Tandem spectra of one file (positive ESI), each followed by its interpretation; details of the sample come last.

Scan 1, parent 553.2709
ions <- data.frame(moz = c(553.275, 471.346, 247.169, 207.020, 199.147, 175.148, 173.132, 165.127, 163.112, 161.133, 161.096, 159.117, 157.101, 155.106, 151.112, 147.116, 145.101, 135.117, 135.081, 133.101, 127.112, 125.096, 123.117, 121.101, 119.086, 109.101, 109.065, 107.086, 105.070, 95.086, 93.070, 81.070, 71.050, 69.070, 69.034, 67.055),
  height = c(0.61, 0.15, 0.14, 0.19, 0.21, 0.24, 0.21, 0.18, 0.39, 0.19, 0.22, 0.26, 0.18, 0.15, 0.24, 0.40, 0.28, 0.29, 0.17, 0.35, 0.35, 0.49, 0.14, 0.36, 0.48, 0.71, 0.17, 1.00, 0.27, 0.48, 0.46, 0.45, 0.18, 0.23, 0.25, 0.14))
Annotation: Small ions: 163.112 C11H15O+, 161.133 C12H17+, 161.096 C11H13O+, 159.117 C12H15+, 135.117 C10H15+, 135.081 C9H11O+, 133.101 C10H13+, 127.112 C8H15O+, 125.096 C8H13O+, 123.117 C9H15+, 121.101 C9H13+, 119.086 C9H11+, 109.101 C8H13+, 109.065 C7H9O+, 107.086 C8H11+, 105.070 C8H9+, 95.086 C7H11+, 93.070 C7H9+, 81.070 C6H9+, 71.050 C4H7O+, 69.070 C5H9+, 69.034 C4H5O+, 67.055 C5H7+. Candidate ion formulas, none certain: C21H45O16+, score 0.16. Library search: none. Retention 819 s.

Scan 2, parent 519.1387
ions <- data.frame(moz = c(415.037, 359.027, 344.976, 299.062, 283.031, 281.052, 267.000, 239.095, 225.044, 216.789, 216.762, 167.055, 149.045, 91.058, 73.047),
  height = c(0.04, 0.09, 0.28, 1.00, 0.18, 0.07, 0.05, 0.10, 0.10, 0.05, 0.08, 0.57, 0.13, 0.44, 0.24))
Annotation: Reads as siloxane background ion. Retention 821 s.

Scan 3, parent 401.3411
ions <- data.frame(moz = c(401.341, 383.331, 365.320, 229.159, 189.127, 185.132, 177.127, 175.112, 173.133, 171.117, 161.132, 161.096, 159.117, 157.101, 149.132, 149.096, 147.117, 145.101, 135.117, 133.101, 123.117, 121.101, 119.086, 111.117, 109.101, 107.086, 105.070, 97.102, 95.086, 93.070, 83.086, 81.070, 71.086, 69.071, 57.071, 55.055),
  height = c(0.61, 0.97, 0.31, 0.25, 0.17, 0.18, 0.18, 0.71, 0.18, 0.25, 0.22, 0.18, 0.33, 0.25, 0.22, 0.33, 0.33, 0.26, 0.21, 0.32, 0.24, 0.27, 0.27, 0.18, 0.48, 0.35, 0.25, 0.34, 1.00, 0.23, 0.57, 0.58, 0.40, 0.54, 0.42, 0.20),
  label = c("C27H45O2+ (precursor)", NA, "C27H41+ (2 H2O lost)", "C16H21O+", "C13H17O+", "C14H17+", "C12H17O+", "C12H15O+", "C13H17+", "C13H15+", "C12H17+", "C11H13O+", "C12H15+", "C12H13+", "C11H17+", "C10H13O+", "C11H15+", "C11H13+", "C10H15+", "C10H13+", "C9H15+", "C9H13+", "C9H11+", "C8H15+", "C8H13+", "C8H11+", "C8H9+", "C7H13+", "C7H11+", "C7H9+", "C6H11+", "C6H9+", "C5H11+", "C5H9+", "C4H9+", "C4H7+"))
Annotation: Likely 7-Oxocholesterol, CC(C)CCCC(C)C1CCC2C3C(=O)C=C4CC(O)CCC4(C)C3CCC12C or a close isomer (C27H44O2, [M+H]+). Retention 824 s.
Chance of each structure for C27H44O2 [M+H]+: 7-Oxocholesterol, CC(C)CCCC(C)C1CCC2C3C(=O)C=C4CC(O)CCC4(C)C3CCC12C, p=0.44 | CC(C)CCCC(C)C1CCC2C3C(=O)C4OC45CCCCC5(C)C3CCC12C, p=0.06 | 7-Dehydrocholesterol 5,6-oxide, CC(C)CCCC(C)C1CCC2C3=CC4OC45CC(O)CCC5(C)C3CCC21C, p=0.04 | something else, p=0.46

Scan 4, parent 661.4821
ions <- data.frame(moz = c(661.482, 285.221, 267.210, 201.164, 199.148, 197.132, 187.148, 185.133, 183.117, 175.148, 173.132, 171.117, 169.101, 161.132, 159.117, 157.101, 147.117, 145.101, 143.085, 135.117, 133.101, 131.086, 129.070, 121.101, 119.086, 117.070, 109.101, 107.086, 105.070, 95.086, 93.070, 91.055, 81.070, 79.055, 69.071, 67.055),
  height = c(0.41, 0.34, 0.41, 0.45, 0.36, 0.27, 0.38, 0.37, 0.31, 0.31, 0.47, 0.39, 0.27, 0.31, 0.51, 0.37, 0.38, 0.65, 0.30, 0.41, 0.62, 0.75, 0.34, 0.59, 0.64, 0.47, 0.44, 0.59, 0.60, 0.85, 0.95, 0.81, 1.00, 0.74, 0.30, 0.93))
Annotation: Candidate ion formulas, none certain: C43H65O5+, score 0.77. Top candidate: [M+H]+ of C43H64O5. If C43H65O5+: main product ions: 201.164 C15H21+, 199.148 C15H19+, 197.132 C15H17+, 187.148 C14H19+, 185.133 C14H17+, 183.117 C14H15+, 175.148 C13H19+, 173.132 C13H17+, 171.117 C13H15+, 169.101 C13H13+, 161.132 C12H17+, 159.117 C12H15+, 157.101 C12H13+, 147.117 C11H15+, 145.101 C11H13+, 143.085 C11H11+, 135.117 C10H15+, 133.101 C10H13+, 131.086 C10H11+, 129.070 C10H9+, 121.101 C9H13+, 119.086 C9H11+, 117.070 C9H9+, 109.101 C8H13+, 107.086 C8H11+, 105.070 C8H9+, 95.086 C7H11+, 93.070 C7H9+, 91.055 C7H7+, 81.070 C6H9+, 79.055 C6H7+, 69.071 C5H9+, 67.055 C5H7+. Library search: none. Retention 825 s.

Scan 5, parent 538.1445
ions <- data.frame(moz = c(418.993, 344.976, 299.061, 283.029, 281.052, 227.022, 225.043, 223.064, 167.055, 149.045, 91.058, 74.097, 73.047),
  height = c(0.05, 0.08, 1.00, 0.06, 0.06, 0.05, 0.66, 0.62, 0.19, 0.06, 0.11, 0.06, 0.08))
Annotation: Reads as siloxane background ion. Retention 826 s.

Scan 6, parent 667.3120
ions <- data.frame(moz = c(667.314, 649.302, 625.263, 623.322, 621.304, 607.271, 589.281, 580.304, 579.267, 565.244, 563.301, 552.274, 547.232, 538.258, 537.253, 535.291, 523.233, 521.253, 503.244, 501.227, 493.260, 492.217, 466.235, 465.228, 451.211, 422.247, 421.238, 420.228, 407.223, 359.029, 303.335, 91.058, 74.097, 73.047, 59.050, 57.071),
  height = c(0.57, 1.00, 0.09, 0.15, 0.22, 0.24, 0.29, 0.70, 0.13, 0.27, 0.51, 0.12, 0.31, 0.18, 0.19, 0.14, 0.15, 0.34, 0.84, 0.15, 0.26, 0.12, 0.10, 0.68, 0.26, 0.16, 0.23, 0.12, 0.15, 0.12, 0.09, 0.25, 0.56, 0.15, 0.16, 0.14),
  label = c("C38H43N4O7+ (precursor)", NA, NA, NA, NA, NA, "C36H37N4O4+ (C2H6O3 lost)", NA, NA, NA, NA, "C33H36N4O4+•", "C30H33N3O7+•", "C32H34N4O4+•", "C34H35NO5+•", NA, "C28H33N3O7+•", "C29H35N3O6+•", "C31H35O6+", "C31H33O6+", NA, NA, "C26H32N3O5+", "C28H33O6+", "C25H29N3O5+•", "C28H30N4+•", "C27H33O4+", "C22H32N2O6+•", NA, NA, NA, NA, "C4H12N+", NA, "C3H7O+", "C4H9+"))
Annotation: Tentative composition C38H43N4O7+. Retention 827 s.
Chance of each structure for C38H42N4O7 [M+H]+: CCCOC(=O)CCC1C2=NC(=CC3=NC(=CC4=NC(=CC5=NC6=C2C(O)(C(=O)OC)OC(=O)C6=C5C)C(CC)=C4C)C(CC)=C3C)C1C (in silico), p=0.10 | something else, p=0.90

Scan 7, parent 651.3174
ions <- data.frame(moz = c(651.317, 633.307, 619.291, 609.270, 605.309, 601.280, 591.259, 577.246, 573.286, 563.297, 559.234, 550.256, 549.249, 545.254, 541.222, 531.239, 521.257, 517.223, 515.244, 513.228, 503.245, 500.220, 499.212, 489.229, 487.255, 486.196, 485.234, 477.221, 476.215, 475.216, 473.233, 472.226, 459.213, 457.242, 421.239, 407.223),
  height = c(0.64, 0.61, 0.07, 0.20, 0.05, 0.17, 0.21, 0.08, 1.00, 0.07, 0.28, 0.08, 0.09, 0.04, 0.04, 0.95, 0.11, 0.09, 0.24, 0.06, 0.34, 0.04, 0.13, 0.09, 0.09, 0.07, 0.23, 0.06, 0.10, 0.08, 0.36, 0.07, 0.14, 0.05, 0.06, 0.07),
  label = c("C38H43N4O6+ (precursor)", NA, NA, NA, NA, NA, NA, "C34H33N4O5+ (C4H10O lost)", "C36H37N4O3+ (C2H6O3 lost)", NA, NA, NA, NA, NA, NA, "C33H31N4O3+", "C32H33N4O3+", NA, NA, "C32H33O6+", NA, "C29H30N3O5+", "C31H31O6+", NA, NA, NA, NA, NA, "C36H28O+•", NA, NA, NA, "C36H27+", NA, NA, "C26H31O4+"))
Annotation: Tentative composition C38H43N4O6+. The call may need more than this one scan. Retention 829 s.

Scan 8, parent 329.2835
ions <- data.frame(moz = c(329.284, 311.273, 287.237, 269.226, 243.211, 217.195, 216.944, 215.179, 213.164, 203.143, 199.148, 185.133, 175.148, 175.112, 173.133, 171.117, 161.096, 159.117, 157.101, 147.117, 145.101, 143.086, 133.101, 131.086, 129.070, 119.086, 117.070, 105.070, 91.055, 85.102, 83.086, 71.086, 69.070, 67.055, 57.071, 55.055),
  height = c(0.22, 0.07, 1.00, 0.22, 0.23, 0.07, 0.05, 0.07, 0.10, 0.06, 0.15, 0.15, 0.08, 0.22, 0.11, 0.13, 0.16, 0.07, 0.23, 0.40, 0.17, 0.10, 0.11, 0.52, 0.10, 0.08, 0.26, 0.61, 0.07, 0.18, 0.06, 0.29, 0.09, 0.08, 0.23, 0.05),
  label = c("C23H37O+ (precursor)", NA, NA, "C20H29+ (C3H8O lost)", "C18H27+ (C5H10O lost)", "C16H25+", NA, NA, "C16H21+", "C14H19O+", "C15H19+", "C14H17+", "C13H19+", "C12H15O+", "C13H17+", "C13H15+", "C11H13O+", "C12H15+", "C12H13+", "C11H15+", "C11H13+", "C11H11+", "C10H13+", "C10H11+", "C10H9+", "C9H11+", "C9H9+", "C8H9+", "C7H7+", "C6H13+", "C6H11+", "C5H11+", "C5H9+", "C5H7+", "C4H9+", "C4H7+"))
Annotation: The ion is C23H37O+. Retention 830 s.

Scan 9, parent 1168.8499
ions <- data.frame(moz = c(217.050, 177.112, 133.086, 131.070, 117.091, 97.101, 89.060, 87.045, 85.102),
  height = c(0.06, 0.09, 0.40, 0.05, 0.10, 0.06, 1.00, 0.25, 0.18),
  label = c("C12H9O4+", "C8H17O4+", "C6H13O3+", "C6H11O3+", "C6H13O2+", "C7H13+", "C4H9O2+", "C4H7O2+", "C6H13+"))
Annotation: [M+NH4]+ of C58H118O21; a weak lead is CCCCCCCCCCCCCCCCCCOCCOCCOCCOCCOCCOCCOCCOCCOCCOCCOCCOCCOCCOCCOCCOCCOCCOCCOCCOCCO or something close to it. Retention 831 s.
Chance of each structure for C58H118O21 [M+NH4]+: CCCCCCCCCCCCCCCCCCOCCOCCOCCOCCOCCOCCOCCOCCOCCOCCOCCOCCOCCOCCOCCOCCOCCOCCOCCOCCO, p=0.53 | something else, p=0.47

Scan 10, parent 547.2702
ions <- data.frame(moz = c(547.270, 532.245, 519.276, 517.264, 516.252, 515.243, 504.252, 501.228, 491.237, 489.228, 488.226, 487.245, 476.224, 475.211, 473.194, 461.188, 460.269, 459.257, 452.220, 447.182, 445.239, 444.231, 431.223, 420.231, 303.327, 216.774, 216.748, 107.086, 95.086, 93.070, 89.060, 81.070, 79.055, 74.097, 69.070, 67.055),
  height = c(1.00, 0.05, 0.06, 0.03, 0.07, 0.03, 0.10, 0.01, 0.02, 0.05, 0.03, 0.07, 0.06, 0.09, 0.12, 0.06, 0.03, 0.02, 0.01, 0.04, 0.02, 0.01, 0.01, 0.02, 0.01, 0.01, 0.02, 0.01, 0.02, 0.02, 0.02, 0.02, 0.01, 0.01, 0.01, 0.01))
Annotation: Small ions: 107.086 C8H11+, 95.086 C7H11+, 93.070 C7H9+, 89.060 C4H9O2+, 81.070 C6H9+, 79.055 C6H7+, 74.097 C4H12N+, 69.070 C5H9+, 67.055 C5H7+. Possible markers: 89.060 (polyethylene glycol unit). No formula scored well. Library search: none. Retention 831 s.

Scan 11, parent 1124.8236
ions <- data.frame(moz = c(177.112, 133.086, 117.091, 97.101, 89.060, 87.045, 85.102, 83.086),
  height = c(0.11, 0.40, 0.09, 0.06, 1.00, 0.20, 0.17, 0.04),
  label = c("C8H17O4+", "C6H13O3+", "C6H13O2+", "C7H13+", "C4H9O2+", "C4H7O2+", "C6H13+", "C6H11+"))
Annotation: [M+NH4]+ of C56H114O20; a weak lead is CCCCCCCCCCCCCCCCCCOCCOCCOCCOCCOCCOCCOCCOCCOCCOCCOCCOCCOCCOCCOCCOCCOCCOCCOCCO or something close to it. Retention 832 s.
Chance of each structure for C56H114O20 [M+NH4]+: CCCCCCCCCCCCCCCCCCOCCOCCOCCOCCOCCOCCOCCOCCOCCOCCOCCOCCOCCOCCOCCOCCOCCOCCOCCO, p=0.41 | something else, p=0.59

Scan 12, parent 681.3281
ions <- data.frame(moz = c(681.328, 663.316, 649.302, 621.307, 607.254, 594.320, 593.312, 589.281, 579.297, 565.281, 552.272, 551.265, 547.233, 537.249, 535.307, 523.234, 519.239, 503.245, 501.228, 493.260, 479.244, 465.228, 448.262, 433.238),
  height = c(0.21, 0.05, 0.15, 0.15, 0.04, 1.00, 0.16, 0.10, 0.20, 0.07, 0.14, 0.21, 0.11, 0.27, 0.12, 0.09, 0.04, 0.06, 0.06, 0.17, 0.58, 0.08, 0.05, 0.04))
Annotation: Candidate ion formulas, none certain: C38H49O11+, score 0.51; C39H45N4O7+, score 0.13. Top candidate: [M+H]+ of C38H48O11. If C38H49O11+: peaks explained: 649.302 C37H45O10+, 621.307 C36H45O9+, 607.254 C34H39O10+, 593.312 C35H45O8+, 589.281 C35H41O8+, 579.297 C34H43O8+, 565.281 C33H41O8+, 551.265 C32H39O8+, 547.233 C32H35O8+, 537.249 C31H37O8+, 535.307 C33H43O6+, 523.234 C30H35O8+, 519.239 C31H35O7+, 503.245 C31H35O6+, 501.228 C31H33O6+, 493.260 C30H37O6+, 479.244 C29H35O6+, 465.228 C28H33O6+, 433.238 C28H33O4+. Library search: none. Retention 832 s.

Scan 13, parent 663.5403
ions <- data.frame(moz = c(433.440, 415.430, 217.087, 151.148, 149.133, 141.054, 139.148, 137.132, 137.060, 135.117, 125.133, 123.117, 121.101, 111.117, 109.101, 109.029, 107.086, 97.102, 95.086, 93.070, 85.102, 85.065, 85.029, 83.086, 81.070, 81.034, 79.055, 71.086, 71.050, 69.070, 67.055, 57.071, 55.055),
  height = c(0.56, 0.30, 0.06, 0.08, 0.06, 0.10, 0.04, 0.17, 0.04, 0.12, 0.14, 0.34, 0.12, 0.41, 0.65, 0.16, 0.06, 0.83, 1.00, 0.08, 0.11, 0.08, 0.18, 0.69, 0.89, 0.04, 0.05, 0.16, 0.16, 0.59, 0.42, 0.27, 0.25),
  label = c(NA, NA, "C13H13O3+", "C11H19+", "C11H17+", "C7H9O3+", "C10H19+", "C10H17+", "C8H9O2+", "C10H15+", "C9H17+", "C9H15+", "C9H13+", "C8H15+", "C8H13+", "C6H5O2+", "C8H11+", "C7H13+", "C7H11+", "C7H9+", "C6H13+", "C5H9O+", "C4H5O2+", "C6H11+", "C6H9+", "C5H5O+", "C6H7+", "C5H11+", "C4H7O+", "C5H9+", "C5H7+", "C4H9+", "C4H7+"))
Annotation: Tentative composition C37H75O9+. Retention 833 s.

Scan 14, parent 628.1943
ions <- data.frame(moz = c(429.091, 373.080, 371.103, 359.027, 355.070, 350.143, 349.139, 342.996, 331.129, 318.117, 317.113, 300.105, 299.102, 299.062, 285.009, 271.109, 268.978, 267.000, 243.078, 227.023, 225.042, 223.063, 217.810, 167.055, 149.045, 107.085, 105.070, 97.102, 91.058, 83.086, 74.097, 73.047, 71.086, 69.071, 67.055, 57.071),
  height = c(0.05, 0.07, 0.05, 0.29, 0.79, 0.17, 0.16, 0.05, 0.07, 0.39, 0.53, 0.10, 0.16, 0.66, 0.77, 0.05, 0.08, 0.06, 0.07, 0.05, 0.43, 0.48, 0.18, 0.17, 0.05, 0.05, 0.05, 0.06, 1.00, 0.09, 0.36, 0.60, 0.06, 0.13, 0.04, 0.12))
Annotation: Reads as siloxane background ion. Retention 834 s.

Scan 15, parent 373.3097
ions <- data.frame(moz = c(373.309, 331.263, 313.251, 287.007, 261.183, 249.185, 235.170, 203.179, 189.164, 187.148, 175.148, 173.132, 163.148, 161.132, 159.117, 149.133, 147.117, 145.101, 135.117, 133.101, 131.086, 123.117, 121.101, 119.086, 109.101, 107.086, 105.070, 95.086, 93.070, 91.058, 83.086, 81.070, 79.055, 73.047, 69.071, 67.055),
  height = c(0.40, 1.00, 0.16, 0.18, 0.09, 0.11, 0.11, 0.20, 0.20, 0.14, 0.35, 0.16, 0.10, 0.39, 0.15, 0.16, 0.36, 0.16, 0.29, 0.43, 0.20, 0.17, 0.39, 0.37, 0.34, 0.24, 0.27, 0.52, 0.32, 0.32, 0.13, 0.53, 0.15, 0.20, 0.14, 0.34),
  label = c("C25H41O2+ (precursor)", NA, NA, NA, NA, "C16H25O2+", "C15H23O2+", "C15H23+", "C14H21+", "C14H19+", "C13H19+", "C13H17+", "C12H19+", "C12H17+", "C12H15+", "C11H17+", "C11H15+", "C11H13+", "C10H15+", "C10H13+", "C10H11+", "C9H15+", "C9H13+", "C9H11+", "C8H13+", "C8H11+", "C8H9+", "C7H11+", "C7H9+", NA, "C6H11+", "C6H9+", "C6H7+", NA, "C5H9+", "C5H7+"))
Annotation: Tentative composition C25H41O2+. Retention 834 s.

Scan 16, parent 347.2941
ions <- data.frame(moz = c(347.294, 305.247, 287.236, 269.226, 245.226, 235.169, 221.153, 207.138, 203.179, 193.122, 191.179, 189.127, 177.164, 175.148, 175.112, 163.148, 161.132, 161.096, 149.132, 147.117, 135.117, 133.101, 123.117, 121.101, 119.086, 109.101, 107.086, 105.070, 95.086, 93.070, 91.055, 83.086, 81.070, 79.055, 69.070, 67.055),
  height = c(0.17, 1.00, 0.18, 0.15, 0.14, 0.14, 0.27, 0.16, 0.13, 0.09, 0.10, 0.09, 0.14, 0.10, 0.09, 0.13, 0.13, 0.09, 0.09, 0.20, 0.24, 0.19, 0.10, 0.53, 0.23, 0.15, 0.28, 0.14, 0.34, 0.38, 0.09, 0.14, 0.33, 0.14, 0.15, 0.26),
  label = c("C23H39O2+ (precursor)", NA, NA, NA, "C18H29+", "C15H23O2+", "C14H21O2+", "C13H19O2+", NA, "C12H17O2+", "C14H23+", "C13H17O+", "C13H21+", "C13H19+", "C12H15O+", "C12H19+", "C12H17+", "C11H13O+", "C11H17+", "C11H15+", "C10H15+", "C10H13+", "C9H15+", "C9H13+", "C9H11+", "C8H13+", "C8H11+", "C8H9+", "C7H11+", "C7H9+", "C7H7+", "C6H11+", "C6H9+", "C6H7+", "C5H9+", "C5H7+"))
Annotation: The ion is C23H39O2+. Retention 834 s.

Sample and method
Sample origin: Rivularia sp.
Mass spectrometer: Q Exactive HF
Study design: Method validation of native metabolomics, where chymotrypsin is infused post-column to detect protein-small molecule binding. Runs include a cyanobacterial crude extract, blanks, QC and standards or purified compounds tested for binding.
Material: cyanobacterial biofilm crude extract
Study: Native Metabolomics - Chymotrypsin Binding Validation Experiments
Tags: Native Metabolomics, Protease Binder, Protein-Metabolite Interaction
